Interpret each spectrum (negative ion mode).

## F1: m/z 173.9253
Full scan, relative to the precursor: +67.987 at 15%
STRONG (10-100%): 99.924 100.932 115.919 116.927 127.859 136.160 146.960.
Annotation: Likely inorganic or metal-containing ion. Elutes at 1212 s. Energy setting: 21.5.

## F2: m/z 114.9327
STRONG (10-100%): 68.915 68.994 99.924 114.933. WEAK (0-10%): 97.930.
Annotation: Likely inorganic or metal-containing ion. The spectrum may be mixed. Elutes at 1214 s. Energy setting: 21.5.

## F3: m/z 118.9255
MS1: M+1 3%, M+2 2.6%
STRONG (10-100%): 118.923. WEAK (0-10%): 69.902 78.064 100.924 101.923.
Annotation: Likely inorganic or metal-containing ion. Elutes at 1211 s. Energy setting: 21.5.

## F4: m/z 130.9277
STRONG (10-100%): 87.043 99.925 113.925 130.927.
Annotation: Likely inorganic or metal-containing ion. Elutes at 1211 s. Energy setting: 21.5.

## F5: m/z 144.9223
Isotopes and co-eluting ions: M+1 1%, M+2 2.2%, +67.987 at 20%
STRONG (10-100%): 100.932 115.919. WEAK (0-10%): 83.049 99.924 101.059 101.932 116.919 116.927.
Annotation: Likely inorganic or metal-containing ion. Elutes at 1210 s. Energy setting: 21.5.

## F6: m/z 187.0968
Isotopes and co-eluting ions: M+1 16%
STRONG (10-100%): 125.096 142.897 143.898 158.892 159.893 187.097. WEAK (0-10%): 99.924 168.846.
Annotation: Likely inorganic or metal-containing ion. A better scan would help confirm this. Elutes at 1209 s. Energy setting: 21.5.

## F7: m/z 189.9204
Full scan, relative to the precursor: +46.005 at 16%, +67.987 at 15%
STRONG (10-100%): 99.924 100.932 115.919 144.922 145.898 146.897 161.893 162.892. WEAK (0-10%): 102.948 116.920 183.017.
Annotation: Likely inorganic or metal-containing ion. Elutes at 1214 s. Energy setting: 21.5.

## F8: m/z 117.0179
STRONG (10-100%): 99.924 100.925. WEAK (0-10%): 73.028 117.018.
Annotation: Likely inorganic or metal-containing ion. The spectrum may be mixed. Elutes at 1212 s. Energy setting: 21.5.

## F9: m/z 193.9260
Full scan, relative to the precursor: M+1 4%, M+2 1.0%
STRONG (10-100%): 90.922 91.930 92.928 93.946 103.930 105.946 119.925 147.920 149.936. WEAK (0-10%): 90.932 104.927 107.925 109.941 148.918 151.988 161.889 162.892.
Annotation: Likely inorganic or metal-containing ion. Elutes at 1213 s. Energy setting: 21.5.

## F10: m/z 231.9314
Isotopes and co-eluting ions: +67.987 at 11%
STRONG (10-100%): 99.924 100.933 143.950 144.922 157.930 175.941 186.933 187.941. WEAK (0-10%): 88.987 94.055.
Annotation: Likely inorganic or metal-containing ion. Elutes at 1215 s. Energy setting: 21.5.

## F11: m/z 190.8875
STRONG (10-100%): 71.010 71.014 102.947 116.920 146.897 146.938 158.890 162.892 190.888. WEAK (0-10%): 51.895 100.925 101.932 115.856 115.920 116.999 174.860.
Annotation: Likely inorganic or metal-containing ion. The spectrum may be mixed. Elutes at 1210 s. Energy setting: 21.5.

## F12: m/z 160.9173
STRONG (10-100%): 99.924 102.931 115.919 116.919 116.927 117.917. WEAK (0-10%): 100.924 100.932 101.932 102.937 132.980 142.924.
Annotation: Likely inorganic or metal-containing ion. The spectrum may be mixed. Elutes at 1209 s. Energy setting: 21.5.

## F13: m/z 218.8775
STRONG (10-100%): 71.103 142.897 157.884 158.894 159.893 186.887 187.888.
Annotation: Likely inorganic or metal-containing ion. Elutes at 1210 s. Energy setting: 21.5.

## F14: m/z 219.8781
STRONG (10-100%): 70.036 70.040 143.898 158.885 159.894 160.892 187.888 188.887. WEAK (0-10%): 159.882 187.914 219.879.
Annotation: Likely inorganic or metal-containing ion. Elutes at 1209 s. Energy setting: 21.5.

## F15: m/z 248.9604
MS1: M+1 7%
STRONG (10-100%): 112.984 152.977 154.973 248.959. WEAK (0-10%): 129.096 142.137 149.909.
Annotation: Likely inorganic or metal-containing ion. Elutes at 1209 s. Energy setting: 21.5.

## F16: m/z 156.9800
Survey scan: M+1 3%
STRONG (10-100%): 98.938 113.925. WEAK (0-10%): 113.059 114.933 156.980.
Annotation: Likely inorganic or metal-containing ion. Elutes at 1212 s. Energy setting: 21.5.

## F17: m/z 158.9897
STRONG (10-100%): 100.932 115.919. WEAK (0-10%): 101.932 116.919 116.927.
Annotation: Likely inorganic or metal-containing ion. The spectrum may be mixed. Elutes at 1210 s. Energy setting: 21.5.

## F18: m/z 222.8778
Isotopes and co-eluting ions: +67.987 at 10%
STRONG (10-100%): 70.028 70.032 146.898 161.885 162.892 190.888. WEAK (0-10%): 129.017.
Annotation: Likely inorganic or metal-containing ion. Elutes at 1214 s. Energy setting: 21.5.

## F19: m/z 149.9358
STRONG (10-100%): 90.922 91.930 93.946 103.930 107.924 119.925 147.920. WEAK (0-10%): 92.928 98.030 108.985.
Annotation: Likely inorganic or metal-containing ion. Elutes at 1213 s. Energy setting: 21.5.

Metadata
Species: Solanum lycopersicum
Mass spectrometer: Thermo Q Exactive Plus Orbitrap
Preparation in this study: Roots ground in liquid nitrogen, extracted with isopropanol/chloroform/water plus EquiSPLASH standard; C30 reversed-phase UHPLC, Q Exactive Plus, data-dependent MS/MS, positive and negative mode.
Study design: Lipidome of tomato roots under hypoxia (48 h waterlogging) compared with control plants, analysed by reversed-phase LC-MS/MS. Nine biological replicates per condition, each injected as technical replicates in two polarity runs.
Run details: strain: Moneymaker; method: C30 reversed phase, negative mode; material: roots; extract: isopropanol/chloroform/methanol lipid extraction; treatment: hypoxia (48 h waterlogging)
Dataset: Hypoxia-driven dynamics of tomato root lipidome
